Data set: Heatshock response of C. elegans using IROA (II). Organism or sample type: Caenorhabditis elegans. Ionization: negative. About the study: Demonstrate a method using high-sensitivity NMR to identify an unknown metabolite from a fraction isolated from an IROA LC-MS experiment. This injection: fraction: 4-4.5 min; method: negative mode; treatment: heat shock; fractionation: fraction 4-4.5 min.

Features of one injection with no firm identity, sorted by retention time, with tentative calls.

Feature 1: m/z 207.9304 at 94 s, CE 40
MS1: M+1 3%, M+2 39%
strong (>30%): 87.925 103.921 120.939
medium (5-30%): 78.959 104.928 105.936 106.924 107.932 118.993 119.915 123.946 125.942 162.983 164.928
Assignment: Likely inorganic or metal-containing ion. Confidence 0.80.

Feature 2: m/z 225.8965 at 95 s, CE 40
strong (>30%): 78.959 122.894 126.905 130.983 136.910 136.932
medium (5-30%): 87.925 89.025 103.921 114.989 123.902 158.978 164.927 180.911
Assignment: Likely inorganic or metal-containing ion. Confidence 0.80.

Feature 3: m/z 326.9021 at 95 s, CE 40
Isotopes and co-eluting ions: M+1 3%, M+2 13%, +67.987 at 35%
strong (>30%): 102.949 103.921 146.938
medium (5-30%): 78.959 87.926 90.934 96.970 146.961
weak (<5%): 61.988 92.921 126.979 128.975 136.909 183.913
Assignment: Likely inorganic or metal-containing ion. Confidence 0.80.

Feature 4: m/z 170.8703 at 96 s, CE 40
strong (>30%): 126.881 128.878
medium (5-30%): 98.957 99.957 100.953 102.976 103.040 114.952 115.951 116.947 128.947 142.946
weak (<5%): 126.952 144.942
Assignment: Likely inorganic or metal-containing ion. Confidence 0.80. The spectrum may be mixed.

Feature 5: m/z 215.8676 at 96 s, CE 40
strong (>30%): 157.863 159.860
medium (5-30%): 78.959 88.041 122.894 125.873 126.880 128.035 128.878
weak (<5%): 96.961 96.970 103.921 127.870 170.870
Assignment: Likely inorganic or metal-containing ion. Confidence 0.80.

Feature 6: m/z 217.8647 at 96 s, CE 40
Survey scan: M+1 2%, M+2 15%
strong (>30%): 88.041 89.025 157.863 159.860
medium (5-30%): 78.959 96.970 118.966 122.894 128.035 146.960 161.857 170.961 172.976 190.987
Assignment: Likely inorganic or metal-containing ion. Confidence 0.80.

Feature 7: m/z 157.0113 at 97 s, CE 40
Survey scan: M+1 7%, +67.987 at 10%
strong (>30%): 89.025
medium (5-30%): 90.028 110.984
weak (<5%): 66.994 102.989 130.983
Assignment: Ion C4H6NaO5-, likely [M-H+HCOONa]- of C3H6O3; structure open. Another ion of the same compound would help confirm this. Confidence 0.84.
Assigned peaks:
- m/z 89.025 C3H5O3- (loss of CHNaO2)

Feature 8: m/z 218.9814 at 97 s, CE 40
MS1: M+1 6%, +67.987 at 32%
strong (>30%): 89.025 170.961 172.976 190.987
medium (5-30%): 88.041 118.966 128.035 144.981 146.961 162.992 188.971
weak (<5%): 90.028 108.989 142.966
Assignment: Likely inorganic or metal-containing ion. Confidence 0.80.

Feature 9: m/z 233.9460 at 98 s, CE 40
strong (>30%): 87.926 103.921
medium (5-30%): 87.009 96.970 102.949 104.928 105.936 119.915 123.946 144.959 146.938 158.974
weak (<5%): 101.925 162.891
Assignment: Likely inorganic or metal-containing ion. Confidence 0.80. The spectrum may be mixed.

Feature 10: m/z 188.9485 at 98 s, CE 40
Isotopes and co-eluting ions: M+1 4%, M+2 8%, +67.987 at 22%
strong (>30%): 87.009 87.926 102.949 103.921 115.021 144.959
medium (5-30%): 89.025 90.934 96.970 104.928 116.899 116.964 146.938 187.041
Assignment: Likely inorganic or metal-containing ion. Confidence 0.80.

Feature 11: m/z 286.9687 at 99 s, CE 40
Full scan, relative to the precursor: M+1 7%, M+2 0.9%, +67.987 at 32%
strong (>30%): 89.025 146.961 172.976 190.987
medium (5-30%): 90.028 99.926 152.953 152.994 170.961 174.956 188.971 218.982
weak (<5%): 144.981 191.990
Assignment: Likely inorganic or metal-containing ion. Confidence 0.80.

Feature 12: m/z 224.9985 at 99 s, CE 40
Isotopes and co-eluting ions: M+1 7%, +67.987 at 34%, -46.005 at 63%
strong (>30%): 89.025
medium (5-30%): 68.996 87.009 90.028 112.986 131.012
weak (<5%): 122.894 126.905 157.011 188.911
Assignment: Formula: undetermined. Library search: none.

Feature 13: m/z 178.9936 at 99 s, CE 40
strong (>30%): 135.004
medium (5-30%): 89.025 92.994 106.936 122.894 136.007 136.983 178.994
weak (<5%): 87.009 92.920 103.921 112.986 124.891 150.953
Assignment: Precursor loses CO2 to 135.004. Formula: undetermined. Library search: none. The spectrum may be mixed.

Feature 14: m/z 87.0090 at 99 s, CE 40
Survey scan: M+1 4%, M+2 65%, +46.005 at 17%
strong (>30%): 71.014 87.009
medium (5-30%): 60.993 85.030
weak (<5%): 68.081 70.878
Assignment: Formula: undetermined. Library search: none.

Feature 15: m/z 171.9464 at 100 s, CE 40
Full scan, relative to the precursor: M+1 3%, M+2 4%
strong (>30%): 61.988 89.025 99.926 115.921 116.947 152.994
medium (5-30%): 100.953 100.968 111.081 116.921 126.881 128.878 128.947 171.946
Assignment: Likely inorganic or metal-containing ion. Confidence 0.65.

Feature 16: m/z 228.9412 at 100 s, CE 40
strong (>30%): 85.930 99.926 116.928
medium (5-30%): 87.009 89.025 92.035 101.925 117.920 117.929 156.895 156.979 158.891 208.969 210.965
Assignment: Likely inorganic or metal-containing ion. Confidence 0.65.

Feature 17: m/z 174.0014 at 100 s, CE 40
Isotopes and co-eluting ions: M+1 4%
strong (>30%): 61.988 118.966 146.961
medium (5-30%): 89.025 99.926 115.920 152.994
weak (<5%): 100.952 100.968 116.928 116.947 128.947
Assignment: Likely inorganic or metal-containing ion. Confidence 0.80.

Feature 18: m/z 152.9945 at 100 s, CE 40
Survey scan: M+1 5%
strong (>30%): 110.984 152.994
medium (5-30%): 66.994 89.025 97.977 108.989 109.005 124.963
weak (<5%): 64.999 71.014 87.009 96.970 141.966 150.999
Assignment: Precursor loses C2H4 to 124.963, C2H2O to 110.984, CO2 to 109.005, C3H2O3 to 66.994. Formula: undetermined. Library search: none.

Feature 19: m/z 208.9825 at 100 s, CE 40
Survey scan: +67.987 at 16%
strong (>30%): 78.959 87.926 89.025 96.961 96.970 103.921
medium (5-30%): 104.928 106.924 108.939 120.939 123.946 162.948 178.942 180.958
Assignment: Likely inorganic or metal-containing ion. Confidence 0.80.

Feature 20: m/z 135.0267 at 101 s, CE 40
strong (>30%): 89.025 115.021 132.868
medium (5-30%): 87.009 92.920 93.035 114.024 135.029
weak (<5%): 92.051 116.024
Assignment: Precursor loses HF to 115.021. Formula: undetermined. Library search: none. The spectrum may be mixed.

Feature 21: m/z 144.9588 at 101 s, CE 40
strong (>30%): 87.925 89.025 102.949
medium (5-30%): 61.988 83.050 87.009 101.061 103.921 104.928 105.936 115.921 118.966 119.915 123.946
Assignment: Likely inorganic or metal-containing ion. Confidence 0.80.

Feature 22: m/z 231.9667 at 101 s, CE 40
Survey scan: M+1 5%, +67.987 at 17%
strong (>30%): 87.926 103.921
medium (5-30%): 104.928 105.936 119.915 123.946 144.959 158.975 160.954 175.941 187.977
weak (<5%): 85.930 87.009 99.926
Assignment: Likely inorganic or metal-containing ion. Confidence 0.80.

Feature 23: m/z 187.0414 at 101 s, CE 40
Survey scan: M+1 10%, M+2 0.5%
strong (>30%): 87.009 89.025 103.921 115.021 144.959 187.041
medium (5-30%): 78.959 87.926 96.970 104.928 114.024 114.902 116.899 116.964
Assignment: Formula: undetermined. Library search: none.

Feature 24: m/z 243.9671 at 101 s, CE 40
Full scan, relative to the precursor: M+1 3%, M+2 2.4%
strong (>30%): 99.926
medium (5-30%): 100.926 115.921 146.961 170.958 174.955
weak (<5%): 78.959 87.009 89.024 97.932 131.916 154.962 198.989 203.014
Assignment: Likely inorganic or metal-containing ion. Confidence 0.80.

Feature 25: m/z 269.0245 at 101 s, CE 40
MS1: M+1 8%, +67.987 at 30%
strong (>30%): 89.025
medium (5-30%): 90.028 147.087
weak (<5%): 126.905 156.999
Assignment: Tentative formulas, best first: C8H14O6PS- (37% of fragment height). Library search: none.

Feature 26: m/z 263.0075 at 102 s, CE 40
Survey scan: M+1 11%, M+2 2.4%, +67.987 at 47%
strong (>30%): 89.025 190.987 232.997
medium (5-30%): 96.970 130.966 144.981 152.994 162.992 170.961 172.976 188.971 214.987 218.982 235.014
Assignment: Likely inorganic or metal-containing ion. Confidence 0.80.

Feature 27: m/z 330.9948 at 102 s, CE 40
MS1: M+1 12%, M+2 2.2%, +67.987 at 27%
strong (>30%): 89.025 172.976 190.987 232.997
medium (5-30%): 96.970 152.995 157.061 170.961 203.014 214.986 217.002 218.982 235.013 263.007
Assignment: Formula: undetermined. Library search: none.

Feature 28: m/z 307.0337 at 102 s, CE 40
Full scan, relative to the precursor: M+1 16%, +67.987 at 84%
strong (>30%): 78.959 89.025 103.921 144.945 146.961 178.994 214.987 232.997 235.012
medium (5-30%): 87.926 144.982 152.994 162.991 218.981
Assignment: Precursor loses C6H10O5 to 144.982. Formula: undetermined. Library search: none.

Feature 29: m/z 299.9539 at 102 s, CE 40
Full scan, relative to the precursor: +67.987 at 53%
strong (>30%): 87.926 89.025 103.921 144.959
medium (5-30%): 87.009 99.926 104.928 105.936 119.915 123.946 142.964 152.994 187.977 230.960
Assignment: Likely inorganic or metal-containing ion. Confidence 0.65.
